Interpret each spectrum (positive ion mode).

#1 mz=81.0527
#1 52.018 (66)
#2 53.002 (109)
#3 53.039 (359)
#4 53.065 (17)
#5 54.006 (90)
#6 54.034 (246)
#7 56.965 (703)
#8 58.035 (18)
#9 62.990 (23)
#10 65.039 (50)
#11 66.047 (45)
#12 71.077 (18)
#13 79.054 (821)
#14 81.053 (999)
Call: No confident match or formula. Elutes at 555 s.

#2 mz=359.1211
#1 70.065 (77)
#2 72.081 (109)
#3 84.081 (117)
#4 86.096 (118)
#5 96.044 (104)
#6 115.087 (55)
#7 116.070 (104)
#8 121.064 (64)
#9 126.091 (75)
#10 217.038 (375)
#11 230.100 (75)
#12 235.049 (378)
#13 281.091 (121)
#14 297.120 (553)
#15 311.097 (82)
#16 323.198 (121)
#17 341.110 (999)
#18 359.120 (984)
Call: Best ion formula, uncertain: C16H20N2NaO6+. This ion alone may not settle the call. Elutes at 546 s.
Peaks: 70.065: C4H8N+ | 72.081: C4H10N+ | 84.081: C5H10N+ | 86.096: C5H12N+ | 96.044: C5H6NO+ | 115.087: C5H11N2O+ | 116.070: C5H10NO2+ | 121.064: C8H9O+ | 126.091: C7H12NO+ | 281.091: C16H13N2O3+ loss of H7NaO3 | 297.120: C15H18N2NaO3+ loss of CH2O3 | 341.110: C16H18N2NaO5+ loss of H2O | 359.120: C16H20N2NaO6+ precursor

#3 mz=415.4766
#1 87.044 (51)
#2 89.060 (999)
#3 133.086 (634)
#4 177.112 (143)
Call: By mass alone: 133.086 C6H13O3+, 89.060 C4H9O2+, 87.044 C4H7O2+. Commonly read as 133.086 (polyethylene glycol unit), 89.060 (polyethylene glycol unit), though other structures fit. Elutes at 557 s.

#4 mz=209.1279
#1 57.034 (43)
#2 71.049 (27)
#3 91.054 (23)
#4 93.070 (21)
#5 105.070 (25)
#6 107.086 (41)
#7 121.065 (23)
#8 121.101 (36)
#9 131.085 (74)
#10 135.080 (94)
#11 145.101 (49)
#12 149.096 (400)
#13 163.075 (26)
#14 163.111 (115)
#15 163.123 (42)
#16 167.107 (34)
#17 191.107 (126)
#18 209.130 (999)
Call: Losses from the precursor: CH2O2 to 163.123. By mass alone: 167.107 C10H15O2+, 163.123 C10H15N2+, 163.111 C11H15O+, 149.096 C10H13O+, 145.101 C11H13+, 135.080 C9H11O+, 131.085 C10H11+, 121.101 C9H13+, 121.065 C8H9O+, 107.086 C8H11+, 105.070 C8H9+, 93.070 C7H9+, 91.054 C7H7+, 71.049 C4H7O+, 57.034 C3H5O+. Elutes at 545 s.

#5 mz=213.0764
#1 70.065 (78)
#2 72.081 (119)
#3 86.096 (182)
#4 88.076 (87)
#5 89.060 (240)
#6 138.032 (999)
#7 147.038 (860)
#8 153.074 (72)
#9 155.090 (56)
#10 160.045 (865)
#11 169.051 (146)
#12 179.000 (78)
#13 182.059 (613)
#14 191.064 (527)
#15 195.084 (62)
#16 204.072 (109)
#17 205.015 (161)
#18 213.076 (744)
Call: By mass alone: 169.051 C9H5N4+, 89.060 C4H9O2+, 70.065 C4H8N+. Commonly read as 89.060 (polyethylene glycol unit), though other structures fit. Elutes at 544 s.

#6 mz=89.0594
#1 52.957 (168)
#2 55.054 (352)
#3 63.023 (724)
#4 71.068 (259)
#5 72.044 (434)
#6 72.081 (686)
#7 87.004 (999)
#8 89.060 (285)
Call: Best ion formula, uncertain: C4H9O2+. May be an in-source fragment. Elutes at 556 s.

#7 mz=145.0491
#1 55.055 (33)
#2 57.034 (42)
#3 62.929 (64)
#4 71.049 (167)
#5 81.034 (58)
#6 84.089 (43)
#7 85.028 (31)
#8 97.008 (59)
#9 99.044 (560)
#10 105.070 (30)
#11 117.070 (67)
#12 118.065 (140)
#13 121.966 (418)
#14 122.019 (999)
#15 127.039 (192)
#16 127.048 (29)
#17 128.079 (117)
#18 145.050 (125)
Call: Ion formula C6H9O4+; adduct and structure open. Some main peaks are unassigned, so the spectrum may be mixed. Elutes at 544 s.

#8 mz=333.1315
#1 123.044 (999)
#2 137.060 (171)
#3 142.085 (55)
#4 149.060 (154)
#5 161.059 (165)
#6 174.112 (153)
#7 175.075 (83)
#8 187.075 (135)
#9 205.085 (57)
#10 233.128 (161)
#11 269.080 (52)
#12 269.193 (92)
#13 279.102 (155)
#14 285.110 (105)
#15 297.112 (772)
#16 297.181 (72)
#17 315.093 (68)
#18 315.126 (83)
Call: Ion C18H21O6+, likely [M+H]+ of C18H20O6; structure open. Elutes at 546 s.
Peaks: 123.044: C7H7O2+ | 137.060: C8H9O2+ | 149.060: C9H9O2+ | 161.059: C10H9O2+ | 175.075: C11H11O2+ | 187.075: C12H11O2+ | 205.085: C12H13O3+ | 269.080: C16H13O4+ loss of C2H8O2 | 279.102: C18H15O3+ loss of 3 H2O | 297.112: C18H17O4+ loss of 2 H2O
Chance of each structure for C18H20O6 [M+H]+: OCC1C(Cc2ccc(O)c(O)c2)COC1c1ccc(O)c(O)c1 (in silico), p=9% | OCC(=Cc1ccc(O)c(O)c1)C(CO)Cc1ccc(O)c(O)c1, p=6% | something else, p=85%

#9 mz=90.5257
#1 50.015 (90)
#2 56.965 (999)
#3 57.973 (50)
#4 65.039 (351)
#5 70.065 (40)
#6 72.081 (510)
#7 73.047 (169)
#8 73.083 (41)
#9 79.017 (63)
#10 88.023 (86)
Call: Unassigned. Elutes at 543 s.

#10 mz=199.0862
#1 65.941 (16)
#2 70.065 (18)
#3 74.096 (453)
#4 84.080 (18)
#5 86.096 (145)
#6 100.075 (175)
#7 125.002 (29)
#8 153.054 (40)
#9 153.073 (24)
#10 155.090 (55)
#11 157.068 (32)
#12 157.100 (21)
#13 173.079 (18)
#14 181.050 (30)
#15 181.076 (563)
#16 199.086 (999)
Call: Best ion formula, uncertain: C12H11N2O+. This spectrum alone may not be enough to confirm it. Elutes at 554 s.

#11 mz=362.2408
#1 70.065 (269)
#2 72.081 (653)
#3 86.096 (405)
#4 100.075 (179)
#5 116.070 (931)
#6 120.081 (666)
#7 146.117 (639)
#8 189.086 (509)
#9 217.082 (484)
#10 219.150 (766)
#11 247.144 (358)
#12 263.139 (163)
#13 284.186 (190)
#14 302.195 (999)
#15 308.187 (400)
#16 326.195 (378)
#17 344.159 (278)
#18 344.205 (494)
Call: By mass alone: 146.117 C7H16NO2+, 120.081 C8H10N+, 116.070 C5H10NO2+, 100.075 C5H10NO+, 86.096 C5H12N+, 72.081 C4H10N+, 70.065 C4H8N+. Commonly read as 120.081 (phenylalanine immonium), 86.096 (leucine or isoleucine immonium), 70.065 (proline immonium), though other structures fit. Elutes at 555 s.

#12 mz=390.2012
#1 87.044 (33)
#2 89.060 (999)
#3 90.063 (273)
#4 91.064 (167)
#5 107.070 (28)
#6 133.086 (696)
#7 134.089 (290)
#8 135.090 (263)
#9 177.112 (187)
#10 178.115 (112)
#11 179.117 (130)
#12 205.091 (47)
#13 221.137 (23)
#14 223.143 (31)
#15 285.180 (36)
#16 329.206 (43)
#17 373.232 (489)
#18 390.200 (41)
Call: Best ion formula, uncertain: C20H28N3O5+. This ion alone may not settle the call. Elutes at 544 s.
Peaks: 179.117: C10H15N2O+ | 390.200: C20H28N3O5+ precursor

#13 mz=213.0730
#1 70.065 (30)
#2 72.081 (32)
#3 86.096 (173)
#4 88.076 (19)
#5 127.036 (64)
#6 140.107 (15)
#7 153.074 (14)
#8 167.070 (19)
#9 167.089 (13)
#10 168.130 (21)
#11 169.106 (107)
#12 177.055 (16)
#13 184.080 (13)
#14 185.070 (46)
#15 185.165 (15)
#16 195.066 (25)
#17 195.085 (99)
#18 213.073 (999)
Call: By mass alone: 70.065 C4H8N+. Commonly read as 70.065 (proline immonium), though other structures fit. Elutes at 550 s.

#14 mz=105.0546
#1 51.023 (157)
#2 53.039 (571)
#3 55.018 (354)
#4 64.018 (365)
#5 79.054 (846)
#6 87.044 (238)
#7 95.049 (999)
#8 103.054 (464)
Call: Best ion formula, uncertain: C4H9O3+. Elutes at 550 s.

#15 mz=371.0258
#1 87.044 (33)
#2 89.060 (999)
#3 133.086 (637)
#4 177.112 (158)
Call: By mass alone: 133.086 C6H13O3+, 89.060 C4H9O2+. Commonly read as 133.086 (polyethylene glycol unit), 89.060 (polyethylene glycol unit), though other structures fit. Candidate ion formulas, none certain: C9H18NaO10P2+ (88% of fragment height). Elutes at 543 s.

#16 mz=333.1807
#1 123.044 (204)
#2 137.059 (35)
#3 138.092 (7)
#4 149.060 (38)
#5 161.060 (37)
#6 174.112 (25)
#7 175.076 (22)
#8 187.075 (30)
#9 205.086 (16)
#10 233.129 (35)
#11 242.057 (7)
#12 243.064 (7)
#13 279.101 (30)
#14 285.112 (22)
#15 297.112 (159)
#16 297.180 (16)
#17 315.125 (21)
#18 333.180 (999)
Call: By mass alone: 174.112 C8H16NO3+, 123.044 C7H7O2+. Elutes at 547 s.

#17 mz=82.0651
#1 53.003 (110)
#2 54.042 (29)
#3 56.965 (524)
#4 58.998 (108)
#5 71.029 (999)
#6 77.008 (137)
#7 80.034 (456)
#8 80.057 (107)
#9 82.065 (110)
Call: Ion formula C5H8N+; adduct and structure open. This ion alone may not settle the call. Some main peaks are unassigned, so the spectrum may be mixed. Elutes at 551 s.

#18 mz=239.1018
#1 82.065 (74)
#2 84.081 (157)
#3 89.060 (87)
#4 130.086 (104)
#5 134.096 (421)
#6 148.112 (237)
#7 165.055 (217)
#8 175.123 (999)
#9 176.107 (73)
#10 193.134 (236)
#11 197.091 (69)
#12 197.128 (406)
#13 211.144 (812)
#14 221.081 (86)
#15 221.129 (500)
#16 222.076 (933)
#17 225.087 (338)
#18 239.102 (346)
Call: Ion formula C11H15N2O4+; adduct and structure open. A better scan would help confirm this. Elutes at 553 s.

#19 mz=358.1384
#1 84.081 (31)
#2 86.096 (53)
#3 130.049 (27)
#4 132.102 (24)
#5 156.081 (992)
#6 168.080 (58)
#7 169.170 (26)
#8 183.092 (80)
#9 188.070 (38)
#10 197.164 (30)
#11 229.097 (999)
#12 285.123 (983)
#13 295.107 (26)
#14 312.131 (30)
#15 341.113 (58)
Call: Best ion formula, uncertain: C18H20N3O5+. Elutes at 549 s.
Peaks: 86.096: C5H12N+ | 156.081: C11H10N+ | 168.080: C12H10N+ | 183.092: C12H11N2+ | 229.097: C13H13N2O2+ | 285.123: C16H17N2O3+ loss of C2H3NO2 | 341.113: C18H17N2O5+ loss of NH3

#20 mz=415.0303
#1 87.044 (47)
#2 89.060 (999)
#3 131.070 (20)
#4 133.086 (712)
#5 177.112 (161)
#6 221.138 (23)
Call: By mass alone: 133.086 C6H13O3+, 89.060 C4H9O2+. Commonly read as 133.086 (polyethylene glycol unit), 89.060 (polyethylene glycol unit), though other structures fit. Elutes at 558 s.

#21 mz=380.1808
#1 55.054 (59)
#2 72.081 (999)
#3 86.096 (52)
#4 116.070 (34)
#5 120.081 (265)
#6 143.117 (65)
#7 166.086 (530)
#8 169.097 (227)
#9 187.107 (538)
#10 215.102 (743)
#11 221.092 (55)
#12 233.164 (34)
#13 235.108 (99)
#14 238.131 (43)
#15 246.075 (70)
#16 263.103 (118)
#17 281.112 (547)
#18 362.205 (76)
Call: Tentatively Val-Asp-Phe, CC(C)C(N)C(=O)NC(CC(=O)O)C(=O)NC(Cc1ccccc1)C(=O)O or a related isomer (C18H25N3O6, [M+H]+). Elutes at 554 s.
Peaks: 55.054: C4H7+ | 72.081: C4H10N+ | 86.096: C5H12N+ | 120.081: C8H10N+ | 143.117: C7H15N2O+ | 166.086: C9H12NO2+ | 169.097: C8H13N2O2+ | 187.107: C8H15N2O3+ | 215.102: C9H15N2O4+ | 221.092: C11H13N2O3+ | 235.108: C12H15N2O3+ | 246.075: C13H12NO4+ | 263.103: C13H15N2O4+ | 281.112: C13H17N2O5+ loss of C5H9NO
Chance of each structure for C18H25N3O6 [M+H]+: Val-Asp-Phe, CC(C)C(N)C(=O)NC(CC(=O)O)C(=O)NC(Cc1ccccc1)C(=O)O, p=56% | something else, p=44%

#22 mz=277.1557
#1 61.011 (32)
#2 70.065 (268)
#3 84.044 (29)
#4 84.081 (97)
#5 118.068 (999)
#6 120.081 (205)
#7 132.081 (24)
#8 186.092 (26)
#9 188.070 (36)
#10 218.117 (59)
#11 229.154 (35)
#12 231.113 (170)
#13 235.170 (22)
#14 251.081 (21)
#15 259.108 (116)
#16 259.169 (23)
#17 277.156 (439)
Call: By mass alone: 120.081 C8H10N+, 84.081 C5H10N+, 70.065 C4H8N+. Commonly read as 120.081 (phenylalanine immonium), 70.065 (proline immonium), though other structures fit. Elutes at 545 s.

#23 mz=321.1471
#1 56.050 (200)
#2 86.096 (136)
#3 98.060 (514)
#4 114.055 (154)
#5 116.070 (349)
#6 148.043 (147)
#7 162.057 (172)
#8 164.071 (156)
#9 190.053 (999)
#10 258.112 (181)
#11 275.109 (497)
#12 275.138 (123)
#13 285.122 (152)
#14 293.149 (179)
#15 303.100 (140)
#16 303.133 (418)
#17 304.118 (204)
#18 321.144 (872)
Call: Ion C13H25N2O5S+, likely [M+H]+ of C13H24N2O5S; structure open. Class: Carboxylic acids and derivatives. Elutes at 551 s.
Peaks: 56.050: C3H6N+ | 86.096: C5H12N+ | 98.060: C5H8NO+ | 114.055: C5H8NO2+ | 116.070: C5H10NO2+ | 148.043: C5H10NO2S+ | 162.057: C6H12NO2S+ | 164.071: C9H10NO2+ | 190.053: C7H12NO3S+ | 321.144: C13H25N2O5S+ precursor

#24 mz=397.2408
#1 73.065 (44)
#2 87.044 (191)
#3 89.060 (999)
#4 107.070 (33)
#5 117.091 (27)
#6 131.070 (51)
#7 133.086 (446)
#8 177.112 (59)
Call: Best ion formula, uncertain: C18H37O9+. Elutes at 558 s.
Peaks: 73.065: C4H9O+ | 87.044: C4H7O2+ | 89.060: C4H9O2+ | 131.070: C6H11O3+ | 133.086: C6H13O3+ | 177.112: C8H17O4+
Chance of each structure: Nonaethylene glycol, OCCOCCOCCOCCOCCOCCOCCOCCOCCO as [M+H-H2O]+, p=29% | C=COCCOCCOCCOCCOCCOCCOCCOCCO as [M+H]+, p=23% | 1,4,7,10,13,16,19,22,25-nonaoxacycloheptacosane, C1COCCOCCOCCOCCOCCOCCOCCOCCO1 as [M+H]+, p=11% | CCOCCOCCOCCOCCOCCOCCOCCC(=O)OC as [M+H]+, p=6% | something else, p=31%

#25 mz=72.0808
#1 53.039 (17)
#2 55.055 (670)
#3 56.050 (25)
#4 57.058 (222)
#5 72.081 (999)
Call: Ion formula C4H10N+; adduct and structure open. Elutes at 552 s.
Peaks: 55.055: C4H7+ loss of NH3 | 72.081: C4H10N+ precursor

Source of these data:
Organism or sample type: Homo sapiens
Sample metadata: treatment: vegan diet; extract: wet; material: stool; method: LC-MS/MS positive, data-dependent MS2 setting IE2
Data set: Metabolomic Profiling of Biological Reference Materials using a Multi-Platform High Resolution Mass Spectrometric Approach
Keywords: Metabolomics, Biofluid
